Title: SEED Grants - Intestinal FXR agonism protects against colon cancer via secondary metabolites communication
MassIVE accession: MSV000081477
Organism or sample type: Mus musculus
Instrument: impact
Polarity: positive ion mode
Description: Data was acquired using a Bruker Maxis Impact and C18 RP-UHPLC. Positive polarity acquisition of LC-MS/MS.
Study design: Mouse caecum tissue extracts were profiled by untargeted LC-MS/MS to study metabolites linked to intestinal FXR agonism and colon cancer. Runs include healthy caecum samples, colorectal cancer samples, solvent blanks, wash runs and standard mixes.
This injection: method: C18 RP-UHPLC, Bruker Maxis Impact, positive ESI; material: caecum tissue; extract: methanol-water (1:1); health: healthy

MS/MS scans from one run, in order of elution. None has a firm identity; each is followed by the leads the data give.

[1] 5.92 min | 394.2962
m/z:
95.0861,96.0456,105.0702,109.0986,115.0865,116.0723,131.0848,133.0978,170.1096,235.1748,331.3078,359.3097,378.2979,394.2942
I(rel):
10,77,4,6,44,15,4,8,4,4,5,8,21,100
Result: Tentative composition C23H40NO4+. A better scan would help confirm this.

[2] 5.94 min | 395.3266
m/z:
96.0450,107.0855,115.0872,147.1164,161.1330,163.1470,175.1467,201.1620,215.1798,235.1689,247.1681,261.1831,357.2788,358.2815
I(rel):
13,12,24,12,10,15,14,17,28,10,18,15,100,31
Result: Tentative composition C23H43N2O3+. A better scan would help confirm this.

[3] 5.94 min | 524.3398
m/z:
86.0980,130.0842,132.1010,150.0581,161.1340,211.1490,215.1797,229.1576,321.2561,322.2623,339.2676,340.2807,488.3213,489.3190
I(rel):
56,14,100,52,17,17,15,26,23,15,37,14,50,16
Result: Tentatively Met-CDCA, CSCCC(NC(=O)CCC(C)C1CCC2C3C(O)CC4CC(O)CCC4(C)C3CCC12C)C(=O)O or a related isomer (C29H49NO5S, [M+H]+).

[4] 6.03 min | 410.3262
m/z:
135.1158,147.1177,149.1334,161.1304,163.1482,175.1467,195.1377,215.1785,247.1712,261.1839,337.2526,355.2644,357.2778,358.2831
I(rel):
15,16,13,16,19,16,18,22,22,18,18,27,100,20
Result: Likely Deoxycholic acid, CC(CCC(=O)O)C1CCC2C3CCC4CC(O)CCC4(C)C3CC(O)C12C or a close isomer (C24H40O4, [M+NH4]+). Likely class: Steroids and steroid derivatives.
Chance of each structure for C24H40O4 [M+NH4]+: Deoxycholic acid, CC(CCC(=O)O)C1CCC2C3CCC4CC(O)CCC4(C)C3CC(O)C12C (0.14); Hyodeoxycholic acid, CC(CCC(=O)O)C1CCC2C3CC(O)C4CC(O)CCC4(C)C3CCC12C (0.11); ChenoDeoxyCholic acid, CC(CCC(=O)O)C1CCC2C3C(O)CC4CC(O)CCC4(C)C3CCC12C (0.07); CC1CCC2(C)C(C1)CC(O)C1C3CCC(C(C)CCC(=O)O)C3C(O)CC12 (0.06); CC(CCC(=O)O)C1CCC2C3CCC4CC(O)CCC4(C)C3C(O)CC12C (0.04); something else (0.58)

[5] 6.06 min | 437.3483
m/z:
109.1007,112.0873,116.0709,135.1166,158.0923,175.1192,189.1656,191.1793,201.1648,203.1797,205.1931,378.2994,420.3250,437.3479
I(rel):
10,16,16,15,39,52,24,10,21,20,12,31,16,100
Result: Probably FA 18:2 amide of arginine, C24H44N4O3, as [M+H]+.

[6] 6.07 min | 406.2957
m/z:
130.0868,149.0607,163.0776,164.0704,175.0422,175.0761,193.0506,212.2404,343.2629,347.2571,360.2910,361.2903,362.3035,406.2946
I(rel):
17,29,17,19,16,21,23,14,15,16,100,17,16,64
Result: Neutral losses: CH2O2 to 360.2910. Likely formula C24H39NO4 ([M+H]+, ion C24H40NO4+).

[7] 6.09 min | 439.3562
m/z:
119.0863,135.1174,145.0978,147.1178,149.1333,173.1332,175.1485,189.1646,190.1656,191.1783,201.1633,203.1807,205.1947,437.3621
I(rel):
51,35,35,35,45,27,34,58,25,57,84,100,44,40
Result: Unknown.

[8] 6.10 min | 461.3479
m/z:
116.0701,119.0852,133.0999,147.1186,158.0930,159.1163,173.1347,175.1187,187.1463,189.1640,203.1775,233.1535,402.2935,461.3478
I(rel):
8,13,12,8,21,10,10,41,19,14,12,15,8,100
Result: Tentatively the lipid FA 20:4 amide of arginine (C26H44N4O3, [M+H]+).

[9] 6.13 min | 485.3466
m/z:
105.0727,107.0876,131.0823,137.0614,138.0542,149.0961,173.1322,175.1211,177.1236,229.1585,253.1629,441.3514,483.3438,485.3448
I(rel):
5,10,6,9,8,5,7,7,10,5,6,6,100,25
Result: By mass alone: 173.1322 C13H17+, 149.0961 C10H13O+.

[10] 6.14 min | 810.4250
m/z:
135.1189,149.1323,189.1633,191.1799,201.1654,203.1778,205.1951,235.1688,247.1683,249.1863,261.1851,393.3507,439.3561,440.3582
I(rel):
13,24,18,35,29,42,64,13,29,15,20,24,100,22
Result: Tentative composition C41H64NO15+.
Chance of each structure for C41H60O15 [M+NH4]+: Betavulgaroside II, CC1(C)CCC2(C(=O)O)CCC3(C)C(=CCC4C5(C)CCC(OC6OC(C(=O)O)C7OC(O)(C(=O)O)C(OCC(=O)O)OC7C6O)C(C)(C)C5CCC43C)C2C1 (0.19); CC1(C)CCC2(C(=O)OC3OC(C(=O)O)C(O)C(O)C3O)CCC3(C)C(=CCC4C5(C)CCC(OC6OC(C(=O)O)C(=O)OC6O)C(C)(C)C5CCC43C)C2C1 (in silico) (0.03); something else (0.78)

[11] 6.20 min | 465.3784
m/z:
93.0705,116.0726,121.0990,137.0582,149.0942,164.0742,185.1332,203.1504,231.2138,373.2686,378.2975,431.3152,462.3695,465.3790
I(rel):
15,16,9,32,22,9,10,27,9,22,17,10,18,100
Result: Not annotated.

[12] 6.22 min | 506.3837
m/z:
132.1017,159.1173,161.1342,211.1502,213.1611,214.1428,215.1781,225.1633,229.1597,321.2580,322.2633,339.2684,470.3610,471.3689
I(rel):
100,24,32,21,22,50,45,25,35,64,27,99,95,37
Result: Tentative composition C30H52NO5+. Another ion of the same compound would help confirm this.

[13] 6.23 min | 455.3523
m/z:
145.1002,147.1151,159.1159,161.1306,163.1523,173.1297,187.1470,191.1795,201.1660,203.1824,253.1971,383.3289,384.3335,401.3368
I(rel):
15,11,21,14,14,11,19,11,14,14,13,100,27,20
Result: Tentative composition C30H47O3+.

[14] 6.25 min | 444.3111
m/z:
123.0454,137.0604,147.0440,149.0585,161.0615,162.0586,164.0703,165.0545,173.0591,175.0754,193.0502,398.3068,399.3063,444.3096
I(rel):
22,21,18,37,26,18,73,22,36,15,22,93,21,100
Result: Neutral losses: CH2O2 to 398.3068. Likely formula C27H41NO4 ([M+H]+, ion C27H42NO4+).
Chance of each structure for C27H41NO4 [M+H]+: CCC=CCC=CCC=CCCCCCCCCNC(Cc1ccc(O)c(O)c1)C(=O)O (in silico) (0.19); something else (0.81)

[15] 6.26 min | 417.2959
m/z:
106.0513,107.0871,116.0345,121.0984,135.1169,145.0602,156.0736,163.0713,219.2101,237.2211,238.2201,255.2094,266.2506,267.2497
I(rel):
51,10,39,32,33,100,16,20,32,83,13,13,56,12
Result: Likely formula C21H40N2O6 ([M+H]+, ion C21H41N2O6+). A better scan would help confirm this.
Chance of each structure for C21H40N2O6 [M+H]+: CCCCCCCCCCCCCC(O)CC(=O)NCC(=O)NC(CO)C(=O)O (in silico) (0.12); CC(C)CCCCCCCCCCC(O)CC(=O)NCC(=O)NC(CO)C(=O)O (in silico) (0.05); something else (0.83)

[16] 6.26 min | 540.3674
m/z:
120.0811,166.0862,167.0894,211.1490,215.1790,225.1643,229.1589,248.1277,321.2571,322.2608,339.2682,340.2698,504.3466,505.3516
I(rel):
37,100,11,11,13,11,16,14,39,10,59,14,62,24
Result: Neutral losses: 2 H2O to 504.3466. [M+H]+ of C33H49NO5, probably Phe-DCA, CC(CCC(=O)NC(Cc1ccccc1)C(=O)O)C1CCC2C3CCC4CC(O)CCC4(C)C3CC(O)C12C.
Chance of each structure for C33H49NO5 [M+H]+: Phe-DCA, CC(CCC(=O)NC(Cc1ccccc1)C(=O)O)C1CCC2C3CCC4CC(O)CCC4(C)C3CC(O)C12C (0.73); Phenylalanine conjugated chenodeoxycholic acid, CC(CCC(=O)NC(Cc1ccccc1)C(=O)O)C1CCC2C3C(O)CC4CC(O)CCC4(C)C3CCC12C (0.04); something else (0.23)

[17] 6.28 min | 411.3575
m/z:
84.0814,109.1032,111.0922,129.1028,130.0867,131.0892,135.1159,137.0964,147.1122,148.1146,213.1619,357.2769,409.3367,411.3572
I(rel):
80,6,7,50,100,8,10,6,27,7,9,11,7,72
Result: Probably FA 18:1 amide of lysine, C24H46N2O3, as [M+H]+.

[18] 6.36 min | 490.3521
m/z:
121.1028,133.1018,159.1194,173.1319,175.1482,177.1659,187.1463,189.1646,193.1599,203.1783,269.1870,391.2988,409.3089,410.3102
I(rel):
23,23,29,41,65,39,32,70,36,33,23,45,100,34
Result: Tentative composition C29H48NO5+. Another ion of the same compound would help confirm this.

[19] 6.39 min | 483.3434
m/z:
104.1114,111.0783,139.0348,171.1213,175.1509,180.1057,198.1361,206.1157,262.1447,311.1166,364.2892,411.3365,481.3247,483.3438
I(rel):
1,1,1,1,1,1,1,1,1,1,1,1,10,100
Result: Tentative composition C29H48NaO4+. A better scan would help confirm this.

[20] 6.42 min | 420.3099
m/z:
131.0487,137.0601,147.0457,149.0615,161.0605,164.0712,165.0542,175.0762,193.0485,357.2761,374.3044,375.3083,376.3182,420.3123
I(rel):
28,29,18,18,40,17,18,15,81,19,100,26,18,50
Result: Neutral losses: CH2O2 to 374.3044. By mass alone: 137.0601 C8H9O2+, 131.0487 C9H7O+.

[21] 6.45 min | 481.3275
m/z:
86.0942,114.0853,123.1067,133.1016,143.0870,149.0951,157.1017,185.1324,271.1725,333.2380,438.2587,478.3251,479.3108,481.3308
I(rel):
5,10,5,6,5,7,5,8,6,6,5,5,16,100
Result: By mass alone: 157.1017 C12H13+, 133.1016 C10H13+.

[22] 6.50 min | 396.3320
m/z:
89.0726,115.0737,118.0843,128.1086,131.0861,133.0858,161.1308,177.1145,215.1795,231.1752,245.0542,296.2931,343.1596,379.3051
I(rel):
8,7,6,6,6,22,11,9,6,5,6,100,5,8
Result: By mass alone: 133.0858 C6H13O3+, 131.0861 C10H11+. Possible markers: 133.0858 (polyethylene glycol unit).

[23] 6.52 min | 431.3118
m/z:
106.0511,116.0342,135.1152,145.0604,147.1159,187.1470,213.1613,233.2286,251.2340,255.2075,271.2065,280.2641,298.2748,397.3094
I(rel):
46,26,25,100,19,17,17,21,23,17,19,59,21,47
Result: Tentative composition C22H43N2O6+. A better scan would help confirm this.

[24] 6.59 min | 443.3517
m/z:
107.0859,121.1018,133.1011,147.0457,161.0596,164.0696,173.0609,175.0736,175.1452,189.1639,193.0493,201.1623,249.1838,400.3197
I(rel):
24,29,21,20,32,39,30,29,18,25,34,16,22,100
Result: Ion formula C29H47O3+; adduct and structure open. A better scan would help confirm this. Much of the strong signal is not assigned to this ion.

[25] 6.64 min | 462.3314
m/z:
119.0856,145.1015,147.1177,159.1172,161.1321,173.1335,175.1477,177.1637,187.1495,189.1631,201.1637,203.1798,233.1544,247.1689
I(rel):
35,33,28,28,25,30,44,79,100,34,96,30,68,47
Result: Likely formula C26H43N3O4 ([M+H]+, ion C26H44N3O4+). A better scan would help confirm this.

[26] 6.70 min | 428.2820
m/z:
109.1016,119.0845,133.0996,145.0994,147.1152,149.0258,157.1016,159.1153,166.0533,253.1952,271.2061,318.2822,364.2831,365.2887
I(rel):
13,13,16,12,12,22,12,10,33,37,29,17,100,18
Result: Ion formula C23H42NO4S+; adduct and structure open. A better scan would help confirm this.

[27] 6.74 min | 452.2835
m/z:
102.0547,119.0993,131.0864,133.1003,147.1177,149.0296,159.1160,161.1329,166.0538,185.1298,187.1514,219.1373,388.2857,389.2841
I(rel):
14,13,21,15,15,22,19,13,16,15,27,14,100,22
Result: Tentative composition C25H42NO4S+. A better scan would help confirm this.

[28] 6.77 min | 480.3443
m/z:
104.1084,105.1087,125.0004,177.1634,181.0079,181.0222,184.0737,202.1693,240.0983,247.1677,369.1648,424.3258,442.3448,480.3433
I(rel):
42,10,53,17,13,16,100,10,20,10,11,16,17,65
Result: Likely formula C24H50NO6P ([M+H]+, ion C24H51NO6P+). Likely class: Glycerophospholipids.
Chance of each structure for C24H50NO6P [M+H]+: CCCCCCCCCCCCCCC=COCC(CO)OP(=O)([O-])OCC[N+](C)(C)C (0.10); something else (0.90)

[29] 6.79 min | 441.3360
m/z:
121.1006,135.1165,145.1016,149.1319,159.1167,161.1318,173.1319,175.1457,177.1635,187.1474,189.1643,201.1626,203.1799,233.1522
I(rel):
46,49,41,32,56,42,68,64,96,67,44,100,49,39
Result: Ion formula C29H45O3+; adduct and structure open.
